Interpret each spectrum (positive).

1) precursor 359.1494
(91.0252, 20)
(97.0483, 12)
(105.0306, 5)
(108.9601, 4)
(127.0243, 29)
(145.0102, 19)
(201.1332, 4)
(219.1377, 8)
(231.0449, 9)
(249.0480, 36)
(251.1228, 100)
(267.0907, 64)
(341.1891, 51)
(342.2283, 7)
Tentative composition C20H23O6+. This scan alone may not settle the call. Some main peaks are unassigned, so the spectrum may be mixed. tR 5.7 min.

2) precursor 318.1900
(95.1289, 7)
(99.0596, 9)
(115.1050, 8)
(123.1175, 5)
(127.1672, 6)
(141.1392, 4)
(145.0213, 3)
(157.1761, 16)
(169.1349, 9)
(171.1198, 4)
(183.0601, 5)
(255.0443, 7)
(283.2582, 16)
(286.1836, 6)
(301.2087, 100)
The ion is C15H28NO6+. This scan alone may not settle the call. Some main peaks are unassigned, so the spectrum may be mixed. tR 6.0 min.

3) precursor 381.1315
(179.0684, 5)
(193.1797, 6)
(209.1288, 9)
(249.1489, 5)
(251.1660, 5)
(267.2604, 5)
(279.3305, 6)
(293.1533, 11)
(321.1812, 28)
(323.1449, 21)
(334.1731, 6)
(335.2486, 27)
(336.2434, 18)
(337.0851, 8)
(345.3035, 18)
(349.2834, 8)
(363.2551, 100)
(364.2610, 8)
Tentative composition C20H22NaO6+. tR 6.0 min.

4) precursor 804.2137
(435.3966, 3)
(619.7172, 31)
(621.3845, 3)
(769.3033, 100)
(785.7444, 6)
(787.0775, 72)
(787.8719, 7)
Tentative composition C40H38NO17+. This ion alone may not settle the call. Some main peaks are unassigned, so the spectrum may be mixed. tR 6.0 min.

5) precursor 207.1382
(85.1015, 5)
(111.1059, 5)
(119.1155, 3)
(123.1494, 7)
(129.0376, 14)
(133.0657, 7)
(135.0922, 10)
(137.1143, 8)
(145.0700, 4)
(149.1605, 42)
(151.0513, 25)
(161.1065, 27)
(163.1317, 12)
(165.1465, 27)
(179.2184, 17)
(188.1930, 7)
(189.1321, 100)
Tentative composition C13H19O2+. Some main peaks are unassigned, so the spectrum may be mixed. tR 6.1 min.

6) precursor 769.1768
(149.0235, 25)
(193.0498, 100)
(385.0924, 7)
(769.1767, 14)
Tentative composition C40H33O16+. tR 6.2 min.
Chance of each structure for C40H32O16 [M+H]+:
  O=C1OCCOC(=O)c2ccc(cc2)C(=O)OCCOC(=O)c2ccc(cc2)C(=O)OCCOC(=O)c2ccc(cc2)C(=O)OCCOC(=O)c2ccc1cc2 (33%)
  something else (67%)
Peak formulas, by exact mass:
  769.1767 C40H33O16+ (precursor)
  385.0924 C20H17O8+
  193.0498 C10H9O4+
  149.0235 C8H5O3+

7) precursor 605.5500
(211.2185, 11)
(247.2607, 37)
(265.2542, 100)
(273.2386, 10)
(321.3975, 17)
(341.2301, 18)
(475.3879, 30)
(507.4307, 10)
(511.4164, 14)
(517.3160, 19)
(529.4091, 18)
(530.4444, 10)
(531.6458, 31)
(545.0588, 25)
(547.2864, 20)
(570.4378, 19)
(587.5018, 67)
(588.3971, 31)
Tentative composition C39H73O4+. tR 6.3 min.

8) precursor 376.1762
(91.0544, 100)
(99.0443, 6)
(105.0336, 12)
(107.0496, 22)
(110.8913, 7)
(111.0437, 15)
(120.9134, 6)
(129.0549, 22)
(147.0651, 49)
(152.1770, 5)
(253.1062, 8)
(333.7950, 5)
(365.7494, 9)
Ion C20H26NO6+, likely [M+NH4]+ of C20H22O6; structure open. tR 6.4 min.
Chance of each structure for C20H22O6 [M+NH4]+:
  OCC(O)C1OC(c2ccccc2)OC2COC(c3ccccc3)OC21 (13%)
  OC1COC(c2ccccc2)OC1C(O)C1COC(c2ccccc2)O1 (8%)
  OCC1OC(c2ccccc2)OC2C(CO)OC(c3ccccc3)OC12 (8%)
  OC(C1COC(c2ccccc2)O1)C(O)C1COC(c2ccccc2)O1 (7%)
  OC1COC(c2ccccc2)OC(C2COC(c3ccccc3)O2)C1O (5%)
  something else (59%)
Peak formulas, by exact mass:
  253.1062 C13H17O5+
  147.0651 C6H11O4+
  129.0549 C6H9O3+
  111.0437 C6H7O2+
  107.0496 C7H7O+
  105.0336 C7H5O+
  99.0443 C5H7O2+
  91.0544 C7H7+

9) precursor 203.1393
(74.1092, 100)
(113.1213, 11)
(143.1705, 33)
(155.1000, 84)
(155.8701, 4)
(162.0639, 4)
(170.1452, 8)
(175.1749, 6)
Tentative composition C9H19N2O3+. This scan alone may not settle the call. Some main peaks are unassigned, so the spectrum may be mixed. tR 6.5 min.

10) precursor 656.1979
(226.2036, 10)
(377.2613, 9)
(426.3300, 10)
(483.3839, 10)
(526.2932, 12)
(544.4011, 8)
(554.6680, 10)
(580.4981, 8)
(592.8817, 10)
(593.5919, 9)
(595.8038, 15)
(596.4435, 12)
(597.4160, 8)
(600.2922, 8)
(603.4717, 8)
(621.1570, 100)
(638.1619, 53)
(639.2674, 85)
Tentative composition C32H34NO14+. tR 6.5 min.

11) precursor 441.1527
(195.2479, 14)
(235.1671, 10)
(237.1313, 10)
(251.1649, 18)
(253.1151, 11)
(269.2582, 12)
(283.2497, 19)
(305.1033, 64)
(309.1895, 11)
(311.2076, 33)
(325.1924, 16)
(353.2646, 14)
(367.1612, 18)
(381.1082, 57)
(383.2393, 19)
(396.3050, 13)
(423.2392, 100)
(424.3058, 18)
Tentative composition C22H26NaO8+. tR 6.5 min.

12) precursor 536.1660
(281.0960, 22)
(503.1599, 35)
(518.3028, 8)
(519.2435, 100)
Reads as siloxane background ion. This scan alone may not settle the call. tR 6.6 min.

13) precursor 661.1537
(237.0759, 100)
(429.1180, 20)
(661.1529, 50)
Tentative composition C32H30NaO14+. Likely class: Benzene and substituted derivatives. tR 6.6 min.
Chance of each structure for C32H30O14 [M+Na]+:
  O=C(OCCO)c1ccc(C(=O)OCCOC(=O)c2ccc(C(=O)OCCOC(=O)c3ccc(C(=O)OCCO)cc3)cc2)cc1 (13%)
  something else (87%)
Peak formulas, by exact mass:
  661.1529 C32H30NaO14+ (precursor)
  237.0759 C12H13O5+

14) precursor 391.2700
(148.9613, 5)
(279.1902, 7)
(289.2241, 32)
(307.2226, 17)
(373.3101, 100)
The ion is C21H35N4O3+. This scan alone may not settle the call. Some main peaks are unassigned, so the spectrum may be mixed. tR 6.7 min.

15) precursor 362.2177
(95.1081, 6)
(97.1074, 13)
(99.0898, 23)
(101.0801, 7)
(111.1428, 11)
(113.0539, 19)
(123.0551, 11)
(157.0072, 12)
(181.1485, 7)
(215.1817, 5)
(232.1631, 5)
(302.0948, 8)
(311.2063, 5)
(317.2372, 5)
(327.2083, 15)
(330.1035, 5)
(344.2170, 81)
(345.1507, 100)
The ion is C17H32NO7+. This scan alone may not settle the call. Some main peaks are unassigned, so the spectrum may be mixed. tR 6.9 min.

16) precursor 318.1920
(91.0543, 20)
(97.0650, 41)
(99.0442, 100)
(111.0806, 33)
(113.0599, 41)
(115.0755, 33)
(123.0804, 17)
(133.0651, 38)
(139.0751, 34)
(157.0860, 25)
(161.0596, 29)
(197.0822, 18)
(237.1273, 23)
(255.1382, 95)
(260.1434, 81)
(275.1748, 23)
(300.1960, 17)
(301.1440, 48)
Tentative composition C15H28NO6+. The call may need more than this one scan. tR 7.1 min.
Peak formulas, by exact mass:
  161.0596 C10H9O2+
  157.0860 C8H13O3+
  139.0751 C8H11O2+
  133.0651 C9H9O+
  123.0804 C8H11O+
  115.0755 C6H11O2+
  113.0599 C6H9O2+
  111.0806 C7H11O+
  99.0442 C5H7O2+
  97.0650 C6H9O+
  91.0543 C7H7+

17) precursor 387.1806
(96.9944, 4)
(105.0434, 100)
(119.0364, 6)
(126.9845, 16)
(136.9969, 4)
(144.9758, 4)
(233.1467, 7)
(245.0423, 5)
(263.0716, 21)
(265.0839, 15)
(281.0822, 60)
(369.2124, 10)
Tentative composition C22H27O6+. This scan alone may not settle the call. Some main peaks are unassigned, so the spectrum may be mixed. tR 7.2 min.

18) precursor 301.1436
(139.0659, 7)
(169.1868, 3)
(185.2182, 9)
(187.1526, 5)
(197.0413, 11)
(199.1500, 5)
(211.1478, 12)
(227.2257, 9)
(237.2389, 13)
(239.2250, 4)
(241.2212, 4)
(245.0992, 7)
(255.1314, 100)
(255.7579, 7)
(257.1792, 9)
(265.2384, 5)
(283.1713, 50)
The ion is C18H21O4+. This scan alone may not settle the call. Some main peaks are unassigned, so the spectrum may be mixed. tR 7.3 min.

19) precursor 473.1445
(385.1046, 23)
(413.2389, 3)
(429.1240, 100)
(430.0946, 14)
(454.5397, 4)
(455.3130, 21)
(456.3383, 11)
Tentative composition C24H25O10+. This scan alone may not settle the call. tR 7.4 min.

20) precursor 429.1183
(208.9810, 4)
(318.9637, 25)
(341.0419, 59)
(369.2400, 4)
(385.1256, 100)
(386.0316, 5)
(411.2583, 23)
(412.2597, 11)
The ion is C22H21O9+. This scan alone may not settle the call. tR 7.5 min.

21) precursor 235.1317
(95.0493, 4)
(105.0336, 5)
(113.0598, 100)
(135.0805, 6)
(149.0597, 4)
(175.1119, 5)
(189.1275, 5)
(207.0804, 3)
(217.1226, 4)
Tentative formulas, best first: C14H19O3+ (score 0.89, explains 92%). Assuming C14H19O3+: fragments: 217.1226 C14H17O2+, 189.1275 C13H17O+, 175.1119 C12H15O+, 135.0805 C9H11O+, 113.0598 C6H9O2+, 105.0336 C7H5O+, 95.0493 C6H7O+. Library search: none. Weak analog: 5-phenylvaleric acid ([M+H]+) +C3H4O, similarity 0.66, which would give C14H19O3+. tR 7.5 min.

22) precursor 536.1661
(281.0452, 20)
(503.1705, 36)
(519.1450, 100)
Reads as siloxane background ion. This scan alone may not settle the call. tR 7.6 min.

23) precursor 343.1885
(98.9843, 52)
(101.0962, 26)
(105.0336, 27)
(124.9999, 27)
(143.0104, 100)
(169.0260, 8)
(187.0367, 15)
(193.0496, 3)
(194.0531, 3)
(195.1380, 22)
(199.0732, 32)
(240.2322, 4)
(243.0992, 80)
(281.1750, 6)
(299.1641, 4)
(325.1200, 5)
Tentatively bis(2-butoxyethyl) 2-hydroxyethyl phosphate, CCCCOCCOP(=O)(OCCO)OCCOCCCC (C14H31O7P, [M+H]+). tR 7.6 min.
Chance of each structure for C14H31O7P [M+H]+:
  bis(2-butoxyethyl) 2-hydroxyethyl phosphate, CCCCOCCOP(=O)(OCCO)OCCOCCCC (60%)
  CCCCOCCOCCOP(=O)(O)OCCOCCCC (in silico) (5%)
  something else (35%)
Peak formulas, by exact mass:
  243.0992 C8H20O6P+
  199.0732 C6H16O5P+
  195.1380 C12H19O2+
  187.0367 C4H12O6P+
  169.0260 C4H10O5P+
  143.0104 C2H8O5P+
  124.9999 C2H6O4P+
  105.0336 C7H5O+
  101.0962 C6H13O+
  98.9843 H4O4P+

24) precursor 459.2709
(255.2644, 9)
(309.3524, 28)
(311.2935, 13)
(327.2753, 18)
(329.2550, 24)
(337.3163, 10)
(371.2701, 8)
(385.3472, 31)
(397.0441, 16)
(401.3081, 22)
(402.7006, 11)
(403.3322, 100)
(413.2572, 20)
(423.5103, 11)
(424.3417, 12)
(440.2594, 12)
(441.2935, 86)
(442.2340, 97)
The ion is C22H39N2O8+. This ion alone may not settle the call. Some main peaks are unassigned, so the spectrum may be mixed. tR 7.8 min.

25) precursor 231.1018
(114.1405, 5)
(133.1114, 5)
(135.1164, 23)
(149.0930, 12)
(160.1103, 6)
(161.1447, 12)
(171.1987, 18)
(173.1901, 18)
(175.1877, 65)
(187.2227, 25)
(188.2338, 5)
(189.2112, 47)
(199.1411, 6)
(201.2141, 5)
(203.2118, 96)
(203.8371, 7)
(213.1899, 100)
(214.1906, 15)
The ion is C14H15O3+. This scan alone may not settle the call. Some main peaks are unassigned, so the spectrum may be mixed. tR 7.8 min.

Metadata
Sample origin: Homo sapiens
Instrument: LTQ Orbitrap Velos
This injection: extract: MPLEx chloroform/methanol, lipid phase; material: primary human airway epithelial cells; method: lipidomics, positive mode, LC-MS/MS, LTQ Orbitrap Velos; treatment: icMERS-CoV infection; time: 12 h
Data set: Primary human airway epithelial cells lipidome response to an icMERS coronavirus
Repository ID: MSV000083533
